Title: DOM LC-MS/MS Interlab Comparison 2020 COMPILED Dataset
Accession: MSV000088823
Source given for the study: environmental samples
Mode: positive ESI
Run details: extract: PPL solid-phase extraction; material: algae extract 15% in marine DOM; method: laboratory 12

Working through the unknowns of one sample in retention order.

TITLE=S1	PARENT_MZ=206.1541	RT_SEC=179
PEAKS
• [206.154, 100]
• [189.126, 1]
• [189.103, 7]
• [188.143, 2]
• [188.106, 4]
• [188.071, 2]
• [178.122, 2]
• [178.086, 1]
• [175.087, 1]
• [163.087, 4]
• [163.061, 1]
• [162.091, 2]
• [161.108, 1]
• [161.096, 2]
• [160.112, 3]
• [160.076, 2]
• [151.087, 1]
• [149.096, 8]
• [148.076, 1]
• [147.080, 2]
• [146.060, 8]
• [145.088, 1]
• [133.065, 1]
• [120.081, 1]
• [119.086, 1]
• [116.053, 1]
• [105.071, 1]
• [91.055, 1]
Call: Ion C13H20NO+, likely [M+H]+ of C13H19NO; structure open.

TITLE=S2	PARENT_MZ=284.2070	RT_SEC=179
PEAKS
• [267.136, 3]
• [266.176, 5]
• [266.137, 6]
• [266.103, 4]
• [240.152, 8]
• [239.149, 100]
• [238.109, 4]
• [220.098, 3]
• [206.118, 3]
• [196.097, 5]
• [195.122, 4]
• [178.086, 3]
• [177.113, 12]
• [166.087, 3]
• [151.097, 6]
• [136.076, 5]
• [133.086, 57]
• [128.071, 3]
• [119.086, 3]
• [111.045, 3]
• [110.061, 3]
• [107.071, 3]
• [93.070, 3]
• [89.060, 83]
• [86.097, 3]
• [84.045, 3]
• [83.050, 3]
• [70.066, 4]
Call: Tentatively 3,6,9,12,15-Pentaoxaheptadecan-1-ol, CCOCCOCCOCCOCCOCCO (C12H26O6, [M+NH4]+). Class: Organooxygen compounds. (p = 0.52).
Chance of each structure for C12H26O6 [M+NH4]+: 0.52 3,6,9,12,15-Pentaoxaheptadecan-1-ol, CCOCCOCCOCCOCCOCCO | 0.48 something else
Peak formulas, by exact mass: 239.149 C10H23O6+ loss of C2H7N | 151.097 C6H15O4+ | 89.060 C4H9O2+

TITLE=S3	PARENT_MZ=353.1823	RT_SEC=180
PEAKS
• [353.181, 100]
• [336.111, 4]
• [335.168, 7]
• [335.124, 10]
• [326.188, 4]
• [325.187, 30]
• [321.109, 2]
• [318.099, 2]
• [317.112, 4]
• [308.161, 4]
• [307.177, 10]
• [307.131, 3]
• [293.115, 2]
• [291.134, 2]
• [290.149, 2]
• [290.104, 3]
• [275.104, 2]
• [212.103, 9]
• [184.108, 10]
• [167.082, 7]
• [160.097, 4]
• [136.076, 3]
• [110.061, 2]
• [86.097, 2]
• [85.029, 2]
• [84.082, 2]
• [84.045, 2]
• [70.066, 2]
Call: Ion formula C16H25N4O5+; adduct and structure open. This scan alone may not settle the call. (p = 0.96).
Peak formulas, by exact mass: 353.181 C16H25N4O5+ precursor | 325.187 C15H25N4O4+ loss of CO | 308.161 C15H22N3O4+ loss of CH3NO | 307.177 C15H23N4O3+ loss of CH2O2 | 307.131 C15H19N2O5+ loss of CH6N2 | 293.115 C14H17N2O5+ loss of C2H8N2 | 291.134 C15H19N2O4+ loss of CH6N2O | 275.104 C14H15N2O4+ loss of C2H10N2O | 212.103 C9H14N3O3+ | 184.108 C8H14N3O2+ | 167.082 C8H11N2O2+ | 160.097 C7H14NO3+ | 136.076 C8H10NO+ | 110.061 C6H8NO+ | 86.097 C5H12N+ | 85.029 C4H5O2+ | 84.082 C5H10N+ | 84.045 C4H6NO+ | 70.066 C4H8N+

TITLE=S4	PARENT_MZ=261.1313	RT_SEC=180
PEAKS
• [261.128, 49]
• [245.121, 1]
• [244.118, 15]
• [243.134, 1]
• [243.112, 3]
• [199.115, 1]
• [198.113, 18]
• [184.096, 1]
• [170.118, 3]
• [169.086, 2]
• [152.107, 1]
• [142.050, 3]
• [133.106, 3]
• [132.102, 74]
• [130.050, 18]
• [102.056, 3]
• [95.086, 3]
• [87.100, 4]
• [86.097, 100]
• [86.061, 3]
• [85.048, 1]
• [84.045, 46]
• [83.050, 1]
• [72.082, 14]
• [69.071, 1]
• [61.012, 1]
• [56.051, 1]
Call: By mass alone: 132.102 C6H14NO2+, 86.097 C5H12N+, 84.045 C4H6NO+. Possible markers: 86.097 (leucine or isoleucine immonium), 84.045 (glutamate or glutamine fragment).

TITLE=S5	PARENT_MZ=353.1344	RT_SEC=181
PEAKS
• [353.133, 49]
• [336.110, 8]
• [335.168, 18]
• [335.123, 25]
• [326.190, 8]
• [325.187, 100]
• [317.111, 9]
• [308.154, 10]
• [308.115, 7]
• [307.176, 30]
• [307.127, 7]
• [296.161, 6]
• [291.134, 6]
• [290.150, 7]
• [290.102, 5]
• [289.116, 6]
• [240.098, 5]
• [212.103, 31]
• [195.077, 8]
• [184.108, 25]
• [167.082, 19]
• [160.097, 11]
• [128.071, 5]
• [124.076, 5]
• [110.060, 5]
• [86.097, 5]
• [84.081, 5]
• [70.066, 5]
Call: Ion formula C16H21N2O7+; adduct and structure open. This scan alone may not settle the call.

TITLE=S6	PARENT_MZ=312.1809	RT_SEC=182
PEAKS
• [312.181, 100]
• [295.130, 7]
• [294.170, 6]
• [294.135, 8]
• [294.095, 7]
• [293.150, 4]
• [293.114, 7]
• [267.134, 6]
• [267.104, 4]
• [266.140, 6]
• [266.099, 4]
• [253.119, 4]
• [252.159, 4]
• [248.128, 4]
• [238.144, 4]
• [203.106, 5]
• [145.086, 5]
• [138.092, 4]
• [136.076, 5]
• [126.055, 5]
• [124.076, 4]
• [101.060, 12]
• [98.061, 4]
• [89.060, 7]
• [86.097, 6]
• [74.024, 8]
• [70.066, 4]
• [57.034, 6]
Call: Best ion formula, uncertain: C16H26NO5+. (p = 0.82).
Peak formulas, by exact mass: 312.181 C16H26NO5+ precursor | 294.170 C16H24NO4+ loss of H2O | 266.140 C14H20NO4+ loss of C2H6O | 248.128 C14H18NO3+ loss of C2H8O2 | 238.144 C13H20NO3+ loss of C3H6O2 | 145.086 C7H13O3+ | 138.092 C8H12NO+ | 136.076 C8H10NO+ | 126.055 C6H8NO2+ | 124.076 C7H10NO+ | 101.060 C5H9O2+ | 98.061 C5H8NO+ | 89.060 C4H9O2+ | 86.097 C5H12N+ | 74.024 C2H4NO2+ | 70.066 C4H8N+ | 57.034 C3H5O+

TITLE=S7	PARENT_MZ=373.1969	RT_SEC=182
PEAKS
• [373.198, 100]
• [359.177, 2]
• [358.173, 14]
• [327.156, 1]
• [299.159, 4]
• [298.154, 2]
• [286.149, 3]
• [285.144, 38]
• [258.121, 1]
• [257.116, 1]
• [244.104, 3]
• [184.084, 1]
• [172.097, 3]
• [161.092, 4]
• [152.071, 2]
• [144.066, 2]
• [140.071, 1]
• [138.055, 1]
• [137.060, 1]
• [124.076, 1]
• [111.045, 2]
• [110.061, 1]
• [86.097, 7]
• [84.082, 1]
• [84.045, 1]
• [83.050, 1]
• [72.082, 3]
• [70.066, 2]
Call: Best ion formula, uncertain: C17H29N2O7+. This scan alone may not settle the call. (p = 0.66).
Peak formulas, by exact mass: 373.198 C17H29N2O7+ precursor | 285.144 C13H21N2O5+ loss of C4H8O2 | 172.097 C8H14NO3+ | 161.092 C6H13N2O3+ | 152.071 C8H10NO2+ | 144.066 C6H10NO3+ | 111.045 C6H7O2+ | 86.097 C5H12N+ | 72.082 C4H10N+ | 70.066 C4H8N+

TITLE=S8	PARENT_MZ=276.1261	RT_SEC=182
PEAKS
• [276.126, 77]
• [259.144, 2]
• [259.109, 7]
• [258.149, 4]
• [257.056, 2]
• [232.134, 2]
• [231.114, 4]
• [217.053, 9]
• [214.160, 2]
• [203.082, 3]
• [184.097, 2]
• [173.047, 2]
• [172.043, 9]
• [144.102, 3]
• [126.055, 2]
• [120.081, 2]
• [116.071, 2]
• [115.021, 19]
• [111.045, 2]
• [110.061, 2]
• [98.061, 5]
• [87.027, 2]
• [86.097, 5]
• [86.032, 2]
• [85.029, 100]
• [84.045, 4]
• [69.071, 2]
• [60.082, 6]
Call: Best ion formula, uncertain: C12H22NO4S+. (p = 0.88).
Peak formulas, by exact mass: 276.126 C12H22NO4S+ precursor | 172.043 C7H10NO2S+ | 115.021 C5H7OS+ | 98.061 C5H8NO+ | 86.097 C5H12N+ | 85.029 C4H5O2+ | 84.045 C4H6NO+ | 60.082 C3H10N+
